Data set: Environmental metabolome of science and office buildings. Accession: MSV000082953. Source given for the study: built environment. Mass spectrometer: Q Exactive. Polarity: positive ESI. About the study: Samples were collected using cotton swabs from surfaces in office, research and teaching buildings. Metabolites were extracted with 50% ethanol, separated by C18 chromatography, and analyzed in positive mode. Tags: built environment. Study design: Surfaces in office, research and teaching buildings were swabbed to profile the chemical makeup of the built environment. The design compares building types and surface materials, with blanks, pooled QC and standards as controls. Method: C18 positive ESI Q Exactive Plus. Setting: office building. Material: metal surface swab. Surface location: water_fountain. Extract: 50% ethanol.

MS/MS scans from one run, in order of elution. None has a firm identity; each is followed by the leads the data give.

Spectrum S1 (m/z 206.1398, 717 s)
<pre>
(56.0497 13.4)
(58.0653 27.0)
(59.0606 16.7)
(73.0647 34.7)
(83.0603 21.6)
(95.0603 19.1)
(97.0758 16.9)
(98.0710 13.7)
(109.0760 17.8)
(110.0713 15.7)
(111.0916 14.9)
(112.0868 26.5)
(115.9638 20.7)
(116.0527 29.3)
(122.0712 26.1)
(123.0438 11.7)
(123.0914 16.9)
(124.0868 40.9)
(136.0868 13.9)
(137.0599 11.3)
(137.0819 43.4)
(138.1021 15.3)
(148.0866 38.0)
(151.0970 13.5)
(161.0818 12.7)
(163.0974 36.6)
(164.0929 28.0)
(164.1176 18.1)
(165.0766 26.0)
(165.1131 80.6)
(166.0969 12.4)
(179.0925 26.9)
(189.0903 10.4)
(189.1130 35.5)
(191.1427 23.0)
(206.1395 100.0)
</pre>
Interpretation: Best ion formula, uncertain: C10H16N5+.
Fragment ions: 56.0497 C3H6N+ | 58.0653 C3H8N+ | 59.0606 C2H7N2+ | 83.0603 C4H7N2+ | 95.0603 C5H7N2+ | 97.0758 C5H9N2+ | 98.0710 C4H8N3+ | 109.0760 C6H9N2+ loss of C4H7N3 | 110.0713 C5H8N3+ loss of C5H8N2 | 111.0916 C6H11N2+ loss of C4H5N3 | 112.0868 C5H10N3+ loss of C5H6N2 | 122.0712 C6H8N3+ loss of C4H8N2 | 123.0914 C7H11N2+ loss of C3H5N3 | 124.0868 C6H10N3+ loss of C4H6N2 | 136.0868 C7H10N3+ loss of C3H6N2 | 137.0819 C6H9N4+ loss of C4H7N | 138.1021 C7H12N3+ loss of C3H4N2 | 148.0866 C8H10N3+ loss of C2H6N2 | 151.0970 C7H11N4+ loss of C3H5N | 161.0818 C8H9N4+ loss of C2H7N | 163.0974 C8H11N4+ loss of C2H5N | 164.0929 C7H10N5+ loss of C3H6 | 164.1176 C9H14N3+ loss of CH2N2 | 165.1131 C8H13N4+ loss of C2H3N | 189.1130 C10H13N4+ loss of NH3 | 206.1395 C10H16N5+ (precursor)

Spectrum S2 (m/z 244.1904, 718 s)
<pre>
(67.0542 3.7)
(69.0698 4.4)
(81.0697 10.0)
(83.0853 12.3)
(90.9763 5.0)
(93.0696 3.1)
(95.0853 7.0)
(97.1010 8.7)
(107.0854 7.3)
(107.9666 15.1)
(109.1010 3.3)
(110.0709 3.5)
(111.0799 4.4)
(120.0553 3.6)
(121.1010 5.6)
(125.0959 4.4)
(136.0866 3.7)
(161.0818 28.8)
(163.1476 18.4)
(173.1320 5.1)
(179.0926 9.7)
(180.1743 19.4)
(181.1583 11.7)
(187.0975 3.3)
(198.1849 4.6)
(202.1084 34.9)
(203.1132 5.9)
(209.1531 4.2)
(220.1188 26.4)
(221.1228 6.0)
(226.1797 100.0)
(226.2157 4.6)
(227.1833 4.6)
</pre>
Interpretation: C13H26NO3+; most likely C13H25NO3 as [M+H]+. No structure assigned.
Fragment ions: 69.0698 C5H9+ | 81.0697 C6H9+ | 83.0853 C6H11+ | 95.0853 C7H11+ | 97.1010 C7H13+ | 107.0854 C8H11+ | 111.0799 C7H11O+ | 121.1010 C9H13+ | 125.0959 C8H13O+ | 163.1476 C12H19+ loss of CH7NO3 | 173.1320 C13H17+ loss of H9NO3 | 180.1743 C12H22N+ loss of CH2O2 + H2O | 181.1583 C12H21O+ loss of CH5NO2 | 198.1849 C12H24NO+ loss of CH2O2 | 209.1531 C13H21O2+ loss of H2O + NH3 | 226.1797 C13H24NO2+ loss of H2O
Possible structures for C13H25NO3 [M+H]+ (probability): 13-amino-13-oxotridecanoic acid, NC(=O)CCCCCCCCCCCC(=O)O (in silico) (0.13) | 12-formamidododecanoic acid, O=CNCCCCCCCCCCCC(=O)O (0.03) | something else (0.84)

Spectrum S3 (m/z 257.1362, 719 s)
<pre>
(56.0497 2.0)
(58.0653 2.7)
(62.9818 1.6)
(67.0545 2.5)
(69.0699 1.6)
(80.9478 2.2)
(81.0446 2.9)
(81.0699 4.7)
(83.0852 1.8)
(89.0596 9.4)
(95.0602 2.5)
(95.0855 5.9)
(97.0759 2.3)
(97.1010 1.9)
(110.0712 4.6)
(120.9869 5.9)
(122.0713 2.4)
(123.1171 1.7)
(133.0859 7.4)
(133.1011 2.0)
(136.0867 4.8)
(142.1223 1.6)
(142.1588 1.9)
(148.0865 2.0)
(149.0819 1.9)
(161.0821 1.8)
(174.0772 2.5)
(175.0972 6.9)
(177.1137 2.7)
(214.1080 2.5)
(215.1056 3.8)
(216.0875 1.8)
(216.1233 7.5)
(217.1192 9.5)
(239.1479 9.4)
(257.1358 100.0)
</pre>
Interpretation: By mass alone: 161.0821 C8H9N4+, 149.0819 C7H9N4+, 148.0865 C8H10N3+, 136.0867 C7H10N3+, 133.1011 C10H13+, 133.0859 C6H13O3+, 122.0713 C6H8N3+, 110.0712 C5H8N3+, 97.1010 C7H13+, 97.0759 C5H9N2+, 95.0855 C7H11+, 95.0602 C5H7N2+, 89.0596 C4H9O2+, 83.0852 C6H11+, 81.0699 C6H9+, 81.0446 C4H5N2+, 69.0699 C5H9+, 67.0545 C5H7+, 58.0653 C3H8N+, 56.0497 C3H6N+.
